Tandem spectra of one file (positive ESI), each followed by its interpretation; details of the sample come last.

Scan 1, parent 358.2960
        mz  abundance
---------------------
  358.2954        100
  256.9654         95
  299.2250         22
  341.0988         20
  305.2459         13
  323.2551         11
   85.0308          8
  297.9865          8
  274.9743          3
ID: Best ion formula, uncertain: C20H40NO4+. A better scan would help confirm this. Much of the strong signal is not assigned to this ion. Observed at 0.8 min.

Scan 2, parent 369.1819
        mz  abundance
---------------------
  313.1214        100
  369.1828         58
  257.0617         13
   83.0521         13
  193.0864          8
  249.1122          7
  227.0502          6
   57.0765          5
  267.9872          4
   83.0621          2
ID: Best ion formula, uncertain: C21H25N2O4+. A better scan would help confirm this. Observed at 0.8 min.

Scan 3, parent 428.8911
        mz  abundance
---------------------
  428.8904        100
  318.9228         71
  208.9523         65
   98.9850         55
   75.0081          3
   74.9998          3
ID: C9H16Cl6O4P+; most likely C9H15Cl6O4P as [M+H]+. No structure assigned. Observed at 0.8 min.

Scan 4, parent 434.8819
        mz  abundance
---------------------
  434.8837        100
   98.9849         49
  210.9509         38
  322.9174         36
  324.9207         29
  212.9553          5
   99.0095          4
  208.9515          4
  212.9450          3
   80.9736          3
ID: Likely inorganic or metal-containing ion. Observed at 0.8 min.

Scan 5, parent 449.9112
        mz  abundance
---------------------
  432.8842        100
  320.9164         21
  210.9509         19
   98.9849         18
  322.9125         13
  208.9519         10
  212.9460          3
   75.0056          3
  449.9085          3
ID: Likely inorganic or metal-containing ion. Observed at 0.8 min.

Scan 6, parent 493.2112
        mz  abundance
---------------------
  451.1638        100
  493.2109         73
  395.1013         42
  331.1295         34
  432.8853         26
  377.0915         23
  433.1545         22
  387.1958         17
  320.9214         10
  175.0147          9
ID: Best ion formula, uncertain: C22H39O8P2+. Another ion of the same compound would help confirm this. Observed at 0.8 min.
Assigned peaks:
- m/z 175.0147 C6H8O4P+
- m/z 377.0915 C15H23O7P2+ (C7H16O lost)
- m/z 395.1013 C15H25O8P2+ (C7H14 lost)
- m/z 433.1545 C19H31O7P2+ (C3H8O lost)
- m/z 451.1638 C19H33O8P2+ (C3H6 lost)
- m/z 493.2109 precursor

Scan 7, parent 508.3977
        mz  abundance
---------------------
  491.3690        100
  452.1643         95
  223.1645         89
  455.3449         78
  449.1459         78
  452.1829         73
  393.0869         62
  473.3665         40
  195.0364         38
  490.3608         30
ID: Best ion formula, uncertain: C30H54NO5+. Observed at 0.8 min.

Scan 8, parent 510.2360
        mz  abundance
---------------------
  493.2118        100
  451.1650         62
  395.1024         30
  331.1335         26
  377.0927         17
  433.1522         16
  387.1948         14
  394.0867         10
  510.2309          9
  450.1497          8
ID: C22H42NO8P2+; most likely C22H38O8P2 as [M+NH4]+. No structure assigned. Observed at 0.9 min.
Assigned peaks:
- m/z 395.1024 C15H25O8P2+ (C7H17N lost)
- m/z 433.1522 C19H31O7P2+ (C3H11NO lost)
- m/z 451.1650 C19H33O8P2+ (C3H9N lost)
- m/z 493.2118 C22H39O8P2+ (NH3 lost)

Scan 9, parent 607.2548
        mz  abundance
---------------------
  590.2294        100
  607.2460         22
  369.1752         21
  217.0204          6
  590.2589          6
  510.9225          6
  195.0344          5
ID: Precursor loses NH3 to 590.2294. Ranked ion formulas (unconfirmed): C30H40N4NaO6S+ (score 0.21, explains 77%). Observed at 0.9 min.

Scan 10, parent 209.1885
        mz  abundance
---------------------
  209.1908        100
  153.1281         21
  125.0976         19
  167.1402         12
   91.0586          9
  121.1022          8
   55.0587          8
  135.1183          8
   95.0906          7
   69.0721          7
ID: Ion formula C14H25O+; adduct and structure open. A better scan would help confirm this. Observed at 0.9 min.

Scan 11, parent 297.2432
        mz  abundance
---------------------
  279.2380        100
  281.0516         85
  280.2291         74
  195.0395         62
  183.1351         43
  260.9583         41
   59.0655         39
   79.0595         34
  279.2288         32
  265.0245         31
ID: Unknown. Observed at 0.9 min.

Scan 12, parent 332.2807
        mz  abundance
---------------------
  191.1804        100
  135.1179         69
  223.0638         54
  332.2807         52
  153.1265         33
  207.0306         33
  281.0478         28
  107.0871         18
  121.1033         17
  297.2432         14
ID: Ion formula C18H38NO4+; adduct and structure open. A better scan would help confirm this. Much of the strong signal is not assigned to this ion. Observed at 0.9 min.

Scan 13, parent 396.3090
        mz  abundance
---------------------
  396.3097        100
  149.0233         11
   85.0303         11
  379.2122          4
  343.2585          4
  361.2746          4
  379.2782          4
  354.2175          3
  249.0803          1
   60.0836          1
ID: Best ion formula, uncertain: C23H42NO4+. Observed at 0.9 min.

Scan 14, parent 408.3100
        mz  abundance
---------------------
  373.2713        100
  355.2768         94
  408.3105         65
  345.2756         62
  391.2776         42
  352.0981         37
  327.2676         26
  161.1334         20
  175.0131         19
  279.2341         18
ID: Best ion formula, uncertain: C24H42NO4+. Observed at 0.9 min.

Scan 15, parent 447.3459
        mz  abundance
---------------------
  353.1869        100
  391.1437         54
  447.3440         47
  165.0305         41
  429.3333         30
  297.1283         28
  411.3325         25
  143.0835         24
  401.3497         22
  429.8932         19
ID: Best ion formula, uncertain: C28H47O4+. A better scan would help confirm this. Observed at 0.9 min.

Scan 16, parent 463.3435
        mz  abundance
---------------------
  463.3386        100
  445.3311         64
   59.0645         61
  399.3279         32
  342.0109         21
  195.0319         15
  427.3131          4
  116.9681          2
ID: Best ion formula, uncertain: C28H47O5+. A better scan would help confirm this. Observed at 0.9 min.

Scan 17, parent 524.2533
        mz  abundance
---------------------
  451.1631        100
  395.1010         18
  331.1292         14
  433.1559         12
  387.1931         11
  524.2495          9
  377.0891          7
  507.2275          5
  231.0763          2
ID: No annotation. Observed at 0.9 min.

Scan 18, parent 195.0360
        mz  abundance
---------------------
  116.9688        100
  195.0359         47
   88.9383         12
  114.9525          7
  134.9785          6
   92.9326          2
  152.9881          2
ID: Likely inorganic or metal-containing ion. Observed at 0.9 min.

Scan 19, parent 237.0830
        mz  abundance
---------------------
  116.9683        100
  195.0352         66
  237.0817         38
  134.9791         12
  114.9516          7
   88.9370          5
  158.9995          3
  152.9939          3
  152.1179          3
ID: Likely calcium adduct ion: CaC8H21O3S+. Observed at 0.9 min.

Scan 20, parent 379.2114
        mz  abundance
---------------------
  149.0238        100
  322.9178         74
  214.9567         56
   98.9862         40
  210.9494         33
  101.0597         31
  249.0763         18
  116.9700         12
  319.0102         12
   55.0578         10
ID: Best ion formula, uncertain: C21H31O6+. A better scan would help confirm this. Observed at 0.9 min.

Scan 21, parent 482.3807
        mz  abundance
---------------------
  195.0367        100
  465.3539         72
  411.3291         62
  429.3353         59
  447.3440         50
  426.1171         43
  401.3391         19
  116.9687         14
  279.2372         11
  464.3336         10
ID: Precursor loses NH3 to 465.3539, H2O + NH3 to 447.3440. Observed at 0.9 min.

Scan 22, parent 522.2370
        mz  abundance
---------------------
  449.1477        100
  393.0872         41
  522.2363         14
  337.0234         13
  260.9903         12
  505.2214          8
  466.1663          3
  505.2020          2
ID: Ranked ion formulas (unconfirmed): C32H32N3O4+ (score 0.24, explains 67%); C23H40NO10S+ (score 0.08, explains 69%). Observed at 0.9 min.

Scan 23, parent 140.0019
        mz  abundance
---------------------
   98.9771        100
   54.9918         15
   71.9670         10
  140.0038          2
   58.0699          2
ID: Likely inorganic or metal-containing ion. Observed at 1.0 min.

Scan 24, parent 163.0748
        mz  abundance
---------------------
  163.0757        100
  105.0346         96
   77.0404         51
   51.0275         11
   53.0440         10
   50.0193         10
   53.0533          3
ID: Ion formula C10H11O2+; adduct and structure open. A better scan would help confirm this. Observed at 1.0 min.

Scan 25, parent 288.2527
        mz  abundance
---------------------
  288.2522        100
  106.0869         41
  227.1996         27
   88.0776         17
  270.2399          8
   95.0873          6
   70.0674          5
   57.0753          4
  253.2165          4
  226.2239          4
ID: Ion formula C16H34NO3+; adduct and structure open. A better scan would help confirm this. Observed at 1.0 min.
Assigned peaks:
- m/z 227.1996 C14H27O2+ (C2H7NO lost)
- m/z 253.2165 C16H29O2+ (H2O + NH3 lost)
- m/z 288.2522 precursor

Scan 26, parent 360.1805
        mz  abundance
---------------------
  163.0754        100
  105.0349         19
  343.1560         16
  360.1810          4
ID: [M+NH4]+ of C20H22O5; a weak lead is Di(propylene glycol) dibenzoate, CC(COCC(C)OC(=O)c1ccccc1)OC(=O)c1ccccc1 or something close to it. Observed at 1.0 min.
Chance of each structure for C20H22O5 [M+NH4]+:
- Di(propylene glycol) dibenzoate, CC(COCC(C)OC(=O)c1ccccc1)OC(=O)c1ccccc1, p=0.29
- 2-(2-benzoyloxypropoxy)propyl benzoate, CC(COC(=O)c1ccccc1)OCC(C)OC(=O)c1ccccc1, p=0.10
- 2-(1-benzoyloxypropan-2-yloxy)propyl benzoate, CC(COC(=O)c1ccccc1)OC(C)COC(=O)c1ccccc1, p=0.08
- 3-(3-benzoyloxypropoxy)propyl benzoate, O=C(OCCCOCCCOC(=O)c1ccccc1)c1ccccc1, p=0.07
- not listed, p=0.46
Assigned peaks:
- m/z 163.0754 C10H11O2+ (C10H15NO3 lost)
- m/z 360.1810 precursor

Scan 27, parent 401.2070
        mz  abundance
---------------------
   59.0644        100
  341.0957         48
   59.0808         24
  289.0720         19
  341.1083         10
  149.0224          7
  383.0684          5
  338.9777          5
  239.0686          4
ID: Best ion formula, uncertain: C22H29N2O5+. Another ion of the same compound would help confirm this. Observed at 1.0 min.

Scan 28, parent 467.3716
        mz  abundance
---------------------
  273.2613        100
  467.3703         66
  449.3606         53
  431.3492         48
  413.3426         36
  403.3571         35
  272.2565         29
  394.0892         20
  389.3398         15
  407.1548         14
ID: Precursor loses H2O to 449.3606, 3 H2O to 413.3426, CH2O2 + H2O to 403.3571. Observed at 1.0 min.

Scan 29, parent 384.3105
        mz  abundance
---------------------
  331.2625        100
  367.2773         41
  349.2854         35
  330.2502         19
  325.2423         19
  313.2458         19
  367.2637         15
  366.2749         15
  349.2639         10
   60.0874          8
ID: Best ion formula, uncertain: C22H42NO4+. Observed at 1.0 min.

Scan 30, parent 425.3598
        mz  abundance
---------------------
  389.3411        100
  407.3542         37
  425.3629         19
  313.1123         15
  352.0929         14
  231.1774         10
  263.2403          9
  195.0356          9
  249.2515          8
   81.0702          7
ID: Best ion formula, uncertain: C26H49O4+. A better scan would help confirm this. Observed at 1.0 min.
Assigned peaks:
- m/z 81.0702 C6H9+
- m/z 389.3411 C26H45O2+ (2 H2O lost)
- m/z 407.3542 C26H47O3+ (H2O lost)
- m/z 425.3629 precursor

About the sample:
Study organism: Homo sapiens/Rattus norvegicus
Method: QTOF positive mode
Data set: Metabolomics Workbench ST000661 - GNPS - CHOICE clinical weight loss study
